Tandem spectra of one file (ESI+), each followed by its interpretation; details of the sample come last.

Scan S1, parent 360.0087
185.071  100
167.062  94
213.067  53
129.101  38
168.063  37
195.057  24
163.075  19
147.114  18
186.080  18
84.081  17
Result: Fragments with one fitting formula: 84.081 C5H10N+. Often a marker: 84.081 (lysine or pipecolate immonium); isomers are possible. No formula scored well. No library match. It comes off at 307 s.

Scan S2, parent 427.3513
185.128  100 <C9H17N2O2+>
310.310  89 <C20H40NO+>
203.140  40 <C9H19N2O3+>
168.102  37 <C9H14NO2+>
86.095  29 <C5H12N+>
186.114  21 <C9H16NO3+>
409.340  19 <C24H45N2O3+>
100.040  18 <C4H6NO2+>
186.129  18
186.126  15
Result: Ion C24H47N2O4+, likely [M+H]+ of C24H46N2O4; structure open. Likely class: Fatty Acyls. A better scan would help confirm this. Estimated probability 0.87. It comes off at 422 s.
Candidates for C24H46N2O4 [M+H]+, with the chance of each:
  CCCCCCCCCCCCCCC(=O)NCCCCCNC(=O)CCC(=O)O (in silico) 0.07
  4-[2-(octadecanoylamino)ethylamino]-4-oxobutanoic acid, CCCCCCCCCCCCCCCCCC(=O)NCCNC(=O)CCC(=O)O 0.05
  something else 0.88

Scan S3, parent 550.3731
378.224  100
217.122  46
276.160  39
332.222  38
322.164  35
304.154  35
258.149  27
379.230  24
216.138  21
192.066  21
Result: Ranked ion formulas (unconfirmed): C31H52NO7+ 0.66; C29H53NNaO7+ 0.11. Assuming C31H52NO7+: assigned ions: 378.224 C21H32NO5+, 332.222 C20H30NO3+, 322.164 C17H24NO5+, 304.154 C17H22NO4+, 276.160 C16H22NO3+, 258.149 C16H20NO2+, 217.122 C14H17O2+, 216.138 C14H18NO+, 192.066 C10H10NO3+. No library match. It comes off at 522 s.

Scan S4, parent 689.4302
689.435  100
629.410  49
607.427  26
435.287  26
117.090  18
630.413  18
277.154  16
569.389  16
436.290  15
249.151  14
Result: Precursor loses C2H4O2 to 629.410. No formula scored well. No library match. It comes off at 528 s.

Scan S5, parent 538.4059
236.127  100 <C13H18NO3+>
190.123  30 <C12H16NO+>
237.129  17
256.261  14 <C16H34NO+>
181.124  12 <C11H17O2+>
208.133  12 <C12H18NO2+>
311.288  11
209.116  10 <C12H17O3+>
162.123  9
163.111  8 <C11H15O+>
Result: Ion formula probably C31H56NO6+. Another ion of the same compound would help confirm this. Estimated probability 0.51. It comes off at 565 s.

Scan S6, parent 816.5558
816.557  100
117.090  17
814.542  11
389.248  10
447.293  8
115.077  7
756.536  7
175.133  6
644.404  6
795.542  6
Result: Precursor loses C2H4O2 to 756.536. No formula scored well. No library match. It comes off at 595 s.

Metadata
Source given for the study: environmental samples
MS platform: maXis
Preparation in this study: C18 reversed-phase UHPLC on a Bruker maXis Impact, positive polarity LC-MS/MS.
Material: bacterial isolate
Setting: cave
Title: Cave Bacteria Metabolic Profiling
Keywords: Cave Bacteria
